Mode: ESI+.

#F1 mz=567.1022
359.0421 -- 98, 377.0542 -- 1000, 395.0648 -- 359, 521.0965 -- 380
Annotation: Neutral losses: CH2O2 to 521.0965. Formula candidates: C22H23N4O12S+ (score 0.17, explains 95%); C30H19N2O10+ (score 0.09, explains 95%). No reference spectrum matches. tR 2.1 min.

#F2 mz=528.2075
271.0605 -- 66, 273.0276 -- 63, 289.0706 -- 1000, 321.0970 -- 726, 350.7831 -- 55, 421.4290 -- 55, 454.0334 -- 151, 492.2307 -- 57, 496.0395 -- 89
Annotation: Likely formula C24H30O12 ([M+NH4]+, ion C24H34NO12+). Estimated probability 0.85. tR 2.1 min.
Peak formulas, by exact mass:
- 271.0605 = C15H11O5+
- 289.0706 = C15H13O6+
- 321.0970 = C16H17O7+

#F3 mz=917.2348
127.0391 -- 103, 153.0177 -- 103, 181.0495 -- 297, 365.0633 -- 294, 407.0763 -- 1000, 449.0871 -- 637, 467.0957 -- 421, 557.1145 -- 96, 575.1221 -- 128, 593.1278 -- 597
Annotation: Likely formula C42H44O23 ([M+H]+, ion C42H45O23+). Estimated probability 0.75. tR 2.0 min.
Peak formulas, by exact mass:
- 127.0391 = C6H7O3+
- 153.0177 = C7H5O4+
- 181.0495 = C9H9O4+
- 407.0763 = C22H15O8+
- 449.0871 = C24H17O9+
- 467.0957 = C24H19O10+
- 557.1145 = C23H25O16+
- 593.1278 = C30H25O13+

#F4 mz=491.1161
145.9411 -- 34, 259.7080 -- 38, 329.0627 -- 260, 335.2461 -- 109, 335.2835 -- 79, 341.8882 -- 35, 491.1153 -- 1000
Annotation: Ion formula probably C21H24NaO12+. tR 2.4 min.

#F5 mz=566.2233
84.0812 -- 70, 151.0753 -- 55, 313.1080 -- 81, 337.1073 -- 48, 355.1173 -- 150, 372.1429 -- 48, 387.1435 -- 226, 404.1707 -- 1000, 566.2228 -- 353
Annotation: Likely formula C27H35NO12 ([M+H]+, ion C27H36NO12+). Estimated probability 0.71. tR 3.6 min.
Candidates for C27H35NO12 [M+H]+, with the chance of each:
- Ipecoside, C=CC1C(OC2OC(CO)C(O)C(O)C2O)OC=C(C(=O)OC)C1CC1c2cc(O)c(O)cc2CCN1C(C)=O: 0.12
- none of these: 0.88
Peak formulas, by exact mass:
- 84.0812 = C5H10N+
- 151.0753 = C9H11O2+
- 313.1080 = C18H17O5+
- 355.1173 = C20H19O6+
- 372.1429 = C20H22NO6+ (loss of C7H14O6)
- 387.1435 = C21H23O7+ (loss of C6H13NO5)
- 404.1707 = C21H26NO7+ (loss of C6H10O5)
- 566.2228 = C27H36NO12+ precursor

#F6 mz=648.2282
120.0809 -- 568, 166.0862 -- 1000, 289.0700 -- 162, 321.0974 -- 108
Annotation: Formula candidates: C31H38NO14+ (score 0.80, explains 86%). The first would be C31H34O14 as [M+NH4]+. Under C31H38NO14+: main product ions: 321.0974 C16H17O7+, 289.0700 C15H13O6+, 166.0862 C9H12NO2+. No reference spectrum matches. tR 2.6 min.

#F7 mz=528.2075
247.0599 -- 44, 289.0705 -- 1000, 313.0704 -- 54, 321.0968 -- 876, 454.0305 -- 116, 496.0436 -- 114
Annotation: Likely formula C24H30O12 ([M+NH4]+, ion C24H34NO12+). Estimated probability 0.86. tR 3.4 min.
Peak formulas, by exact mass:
- 247.0599 = C13H11O5+
- 289.0705 = C15H13O6+
- 321.0968 = C16H17O7+

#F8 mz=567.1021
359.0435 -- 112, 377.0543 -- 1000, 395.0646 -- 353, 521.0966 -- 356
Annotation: Neutral losses: CH2O2 to 521.0966. Formula candidates: C22H23N4O12S+ (score 0.32, explains 97%). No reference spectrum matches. tR 3.4 min.

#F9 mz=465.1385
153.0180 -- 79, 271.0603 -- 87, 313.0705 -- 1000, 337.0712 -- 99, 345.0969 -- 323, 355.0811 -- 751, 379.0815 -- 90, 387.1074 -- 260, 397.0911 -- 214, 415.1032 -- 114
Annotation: Likely formula C22H24O11 ([M+H]+, ion C22H25O11+). Estimated probability 0.86. tR 3.3 min.
Peak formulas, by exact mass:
- 153.0180 = C7H5O4+
- 271.0603 = C15H11O5+ (loss of C7H14O6)
- 313.0705 = C17H13O6+ (loss of C5H12O5)
- 337.0712 = C19H13O6+ (loss of C3H12O5)
- 345.0969 = C18H17O7+ (loss of C4H8O4)
- 355.0811 = C19H15O7+ (loss of C3H10O4)
- 379.0815 = C21H15O7+ (loss of CH10O4)
- 387.1074 = C20H19O8+ (loss of C2H6O3)
- 397.0911 = C21H17O8+ (loss of CH8O3)
- 415.1032 = C21H19O9+ (loss of CH6O2)

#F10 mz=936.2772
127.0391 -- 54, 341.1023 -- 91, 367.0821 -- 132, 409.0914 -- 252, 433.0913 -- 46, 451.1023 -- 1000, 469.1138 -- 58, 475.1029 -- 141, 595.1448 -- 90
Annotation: Ion formula probably C42H50NO23+. This ion alone may not settle the call. Estimated probability 0.76. tR 1.9 min.
Peak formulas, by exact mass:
- 127.0391 = C6H7O3+
- 341.1023 = C19H17O6+
- 367.0821 = C20H15O7+
- 409.0914 = C22H17O8+
- 433.0913 = C24H17O8+
- 451.1023 = C24H19O9+
- 469.1138 = C24H21O10+
- 475.1029 = C26H19O9+
- 595.1448 = C30H27O13+

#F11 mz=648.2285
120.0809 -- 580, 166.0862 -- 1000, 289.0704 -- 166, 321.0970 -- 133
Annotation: Formula candidates: C31H38NO14+ (score 0.80, explains 88%). Under C31H38NO14+: assigned ions: 321.0970 C16H17O7+, 289.0704 C15H13O6+, 166.0862 C9H12NO2+. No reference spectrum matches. tR 2.0 min.

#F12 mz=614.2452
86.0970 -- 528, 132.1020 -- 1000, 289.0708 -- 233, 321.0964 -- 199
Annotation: Formula candidates: C28H40NO14+ (score 0.79, explains 96%). Under C28H40NO14+: assigned ions: 321.0964 C16H17O7+, 289.0708 C15H13O6+. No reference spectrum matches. tR 2.3 min.

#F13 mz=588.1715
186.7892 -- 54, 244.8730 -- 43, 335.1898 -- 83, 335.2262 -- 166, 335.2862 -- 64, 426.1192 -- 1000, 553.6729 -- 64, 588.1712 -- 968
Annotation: Ion formula probably C28H30NO13+. This ion alone may not settle the call. Estimated probability 0.56. tR 3.2 min.
Peak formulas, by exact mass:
- 426.1192 = C22H20NO8+ (loss of C6H10O5)
- 588.1712 = C28H30NO13+ precursor

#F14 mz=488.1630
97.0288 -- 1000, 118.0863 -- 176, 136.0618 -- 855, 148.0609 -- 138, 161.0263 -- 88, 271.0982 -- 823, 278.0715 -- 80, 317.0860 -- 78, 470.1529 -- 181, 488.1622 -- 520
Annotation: Neutral losses: H2O to 470.1529. Fragments with one fitting formula: 118.0863 C5H12NO2+, 97.0288 C5H5O2+. No formula scored well. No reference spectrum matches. tR 1.9 min.

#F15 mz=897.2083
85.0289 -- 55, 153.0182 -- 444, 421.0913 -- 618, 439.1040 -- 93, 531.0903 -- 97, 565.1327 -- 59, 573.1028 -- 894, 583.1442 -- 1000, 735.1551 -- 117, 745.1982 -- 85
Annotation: Likely formula C42H40O22 ([M+H]+, ion C42H41O22+). Class: Flavonoids. Estimated probability 0.85. tR 1.9 min.
Peak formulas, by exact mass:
- 85.0289 = C4H5O2+
- 153.0182 = C7H5O4+
- 421.0913 = C23H17O8+
- 439.1040 = C23H19O9+
- 531.0903 = C28H19O11+
- 565.1327 = C29H25O12+
- 573.1028 = C30H21O12+
- 583.1442 = C29H27O13+
- 735.1551 = C36H31O17+ (loss of C6H10O5)
- 745.1982 = C35H37O18+ (loss of C7H4O4)

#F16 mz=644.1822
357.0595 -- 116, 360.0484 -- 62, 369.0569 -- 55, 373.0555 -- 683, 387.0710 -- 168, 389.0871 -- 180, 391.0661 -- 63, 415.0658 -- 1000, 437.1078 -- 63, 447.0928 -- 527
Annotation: Likely formula C27H30O17 ([M+NH4]+, ion C27H34NO17+). Estimated probability 0.81. tR 3.0 min.
Peak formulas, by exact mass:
- 357.0595 = C18H13O8+
- 373.0555 = C18H13O9+
- 387.0710 = C19H15O9+
- 389.0871 = C19H17O9+
- 391.0661 = C18H15O10+
- 437.1078 = C20H21O11+
- 447.0928 = C21H19O11+ (loss of C6H15NO6)

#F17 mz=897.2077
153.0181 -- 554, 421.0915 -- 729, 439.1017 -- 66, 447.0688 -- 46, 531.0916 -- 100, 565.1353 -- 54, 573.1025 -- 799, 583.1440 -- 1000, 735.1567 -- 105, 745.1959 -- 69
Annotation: Likely formula C42H40O22 ([M+H]+, ion C42H41O22+). Class: Flavonoids. Estimated probability 0.85. tR 3.5 min.
Peak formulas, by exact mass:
- 153.0181 = C7H5O4+
- 421.0915 = C23H17O8+
- 439.1017 = C23H19O9+
- 531.0916 = C28H19O11+
- 565.1353 = C29H25O12+
- 573.1025 = C30H21O12+
- 583.1440 = C29H27O13+
- 735.1567 = C36H31O17+ (loss of C6H10O5)
- 745.1959 = C35H37O18+ (loss of C7H4O4)

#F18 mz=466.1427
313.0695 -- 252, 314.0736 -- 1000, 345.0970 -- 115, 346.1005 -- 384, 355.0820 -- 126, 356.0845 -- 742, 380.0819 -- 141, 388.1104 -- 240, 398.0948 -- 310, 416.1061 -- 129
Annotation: Composition C22H25O11+; not identified further. The selected precursor is its M+1 isotope peak. tR 3.5 min.

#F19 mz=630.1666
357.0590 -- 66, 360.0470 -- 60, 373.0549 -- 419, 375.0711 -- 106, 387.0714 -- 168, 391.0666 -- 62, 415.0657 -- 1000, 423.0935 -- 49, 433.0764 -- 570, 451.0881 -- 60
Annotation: Likely formula C26H28O17 ([M+NH4]+, ion C26H32NO17+). Estimated probability 0.81. tR 1.9 min.
Peak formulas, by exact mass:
- 373.0549 = C18H13O9+
- 375.0711 = C18H15O9+
- 387.0714 = C19H15O9+
- 391.0666 = C18H15O10+
- 423.0935 = C19H19O11+
- 433.0764 = C20H17O11+ (loss of C6H15NO6)
- 451.0881 = C20H19O12+ (loss of C6H13NO5)

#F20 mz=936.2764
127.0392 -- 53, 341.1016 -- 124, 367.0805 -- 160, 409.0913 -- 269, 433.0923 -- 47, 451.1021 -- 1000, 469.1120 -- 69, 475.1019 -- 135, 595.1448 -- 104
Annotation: Ion formula probably C40H51NNaO23+. This ion alone may not settle the call. Estimated probability 0.69. tR 3.3 min.
Peak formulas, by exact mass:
- 127.0392 = C6H7O3+
- 433.0923 = C24H17O8+

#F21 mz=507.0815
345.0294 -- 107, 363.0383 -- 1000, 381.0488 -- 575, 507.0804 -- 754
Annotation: Neutral losses: C6H10O5 to 345.0294. Formula candidates: C19H25O12P2+ (score 0.75, explains 100%); C20H19N4O10S+ (score 0.25, explains 100%). The first would be C19H24O12P2 as [M+H]+. Under C19H25O12P2+: fragment formulas: 381.0488 C13H19O9P2+, 363.0383 C13H17O8P2+, 345.0294 C13H15O7P2+. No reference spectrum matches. tR 2.4 min.

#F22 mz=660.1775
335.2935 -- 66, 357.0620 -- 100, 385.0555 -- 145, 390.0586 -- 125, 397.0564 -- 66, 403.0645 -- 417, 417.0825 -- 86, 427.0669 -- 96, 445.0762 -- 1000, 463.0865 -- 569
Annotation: Likely formula C27H30O18 ([M+NH4]+, ion C27H34NO18+). Estimated probability 0.86. tR 2.3 min.
Peak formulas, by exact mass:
- 357.0620 = C18H13O8+
- 390.0586 = C18H14O10+•
- 403.0645 = C19H15O10+
- 417.0825 = C20H17O10+
- 463.0865 = C21H19O12+ (loss of C6H15NO6)

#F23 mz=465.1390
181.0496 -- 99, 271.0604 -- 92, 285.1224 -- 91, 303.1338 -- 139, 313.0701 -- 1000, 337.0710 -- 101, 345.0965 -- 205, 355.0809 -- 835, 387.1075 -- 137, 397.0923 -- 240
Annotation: Likely formula C22H24O11 ([M+H]+, ion C22H25O11+). Estimated probability 0.85. tR 2.6 min.
Peak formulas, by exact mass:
- 181.0496 = C9H9O4+
- 271.0604 = C15H11O5+ (loss of C7H14O6)
- 313.0701 = C17H13O6+ (loss of C5H12O5)
- 337.0710 = C19H13O6+ (loss of C3H12O5)
- 345.0965 = C18H17O7+ (loss of C4H8O4)
- 355.0809 = C19H15O7+ (loss of C3H10O4)
- 387.1075 = C20H19O8+ (loss of C2H6O3)
- 397.0923 = C21H17O8+ (loss of CH8O3)

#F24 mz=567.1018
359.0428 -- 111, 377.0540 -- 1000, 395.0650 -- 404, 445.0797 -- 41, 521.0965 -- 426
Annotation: Neutral losses: CH2O2 to 521.0965. Formula candidates: C22H23N4O12S+ (score 0.15, explains 79%); C24H24ClN2O12+ (score 0.13, explains 79%). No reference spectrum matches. tR 2.6 min.

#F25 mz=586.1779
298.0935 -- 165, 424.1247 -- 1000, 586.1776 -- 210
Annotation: Ion formula probably C23H33NNaO15+. This ion alone may not settle the call. Estimated probability 0.53. tR 2.0 min.
Peak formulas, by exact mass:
- 298.0935 = C13H16NO7+
- 424.1247 = C19H22NO10+ (loss of C4H11NaO5)
- 586.1776 = C23H33NNaO15+ precursor

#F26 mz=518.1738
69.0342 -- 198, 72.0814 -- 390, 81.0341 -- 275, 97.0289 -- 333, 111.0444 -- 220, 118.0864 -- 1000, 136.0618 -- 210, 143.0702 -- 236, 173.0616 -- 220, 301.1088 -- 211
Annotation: Fragments with one fitting formula: 118.0864 C5H12NO2+, 111.0444 C6H7O2+, 97.0289 C5H5O2+, 81.0341 C5H5O+, 72.0814 C4H10N+, 69.0342 C4H5O+. No formula scored well. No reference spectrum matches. tR 1.9 min.

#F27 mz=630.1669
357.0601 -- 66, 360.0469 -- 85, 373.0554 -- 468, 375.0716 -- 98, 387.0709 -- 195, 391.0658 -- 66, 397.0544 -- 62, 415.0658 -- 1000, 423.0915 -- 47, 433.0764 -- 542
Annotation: Likely formula C26H28O17 ([M+NH4]+, ion C26H32NO17+). Estimated probability 0.81. tR 2.3 min.
Peak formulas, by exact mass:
- 357.0601 = C18H13O8+
- 373.0554 = C18H13O9+
- 375.0716 = C18H15O9+
- 387.0709 = C19H15O9+
- 391.0658 = C18H15O10+
- 423.0915 = C19H19O11+
- 433.0764 = C20H17O11+ (loss of C6H15NO6)

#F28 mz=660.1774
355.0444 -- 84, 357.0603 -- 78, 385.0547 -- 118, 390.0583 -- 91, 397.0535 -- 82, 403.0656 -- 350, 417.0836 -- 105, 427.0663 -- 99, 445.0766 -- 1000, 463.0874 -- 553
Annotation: Likely formula C27H30O18 ([M+NH4]+, ion C27H34NO18+). Some main peaks are unassigned, so the spectrum may be mixed. tR 1.9 min.

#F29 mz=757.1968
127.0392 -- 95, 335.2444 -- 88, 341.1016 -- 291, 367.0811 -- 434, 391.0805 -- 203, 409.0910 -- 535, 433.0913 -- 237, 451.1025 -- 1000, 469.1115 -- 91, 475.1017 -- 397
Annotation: Ion formula probably C36H37O18+. Estimated probability 0.75. tR 3.3 min.
Peak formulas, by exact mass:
- 127.0392 = C6H7O3+
- 341.1016 = C19H17O6+
- 367.0811 = C20H15O7+
- 391.0805 = C22H15O7+
- 409.0910 = C22H17O8+
- 433.0913 = C24H17O8+
- 451.1025 = C24H19O9+
- 469.1115 = C24H21O10+
- 475.1017 = C26H19O9+

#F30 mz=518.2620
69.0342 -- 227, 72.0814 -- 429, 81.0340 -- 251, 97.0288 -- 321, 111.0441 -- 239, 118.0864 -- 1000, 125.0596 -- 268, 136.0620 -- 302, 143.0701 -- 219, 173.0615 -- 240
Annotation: Fragments with one fitting formula: 136.0620 C5H6N5+, 118.0864 C5H12NO2+, 97.0288 C5H5O2+, 81.0340 C5H5O+, 72.0814 C4H10N+, 69.0342 C4H5O+. Commonly read as 136.0620 (protonated adenine), though other structures fit. No formula scored well. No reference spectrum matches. tR 1.9 min.

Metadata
Species: Malus domestica
Acquired on: Orbitrap Fusion
Sample: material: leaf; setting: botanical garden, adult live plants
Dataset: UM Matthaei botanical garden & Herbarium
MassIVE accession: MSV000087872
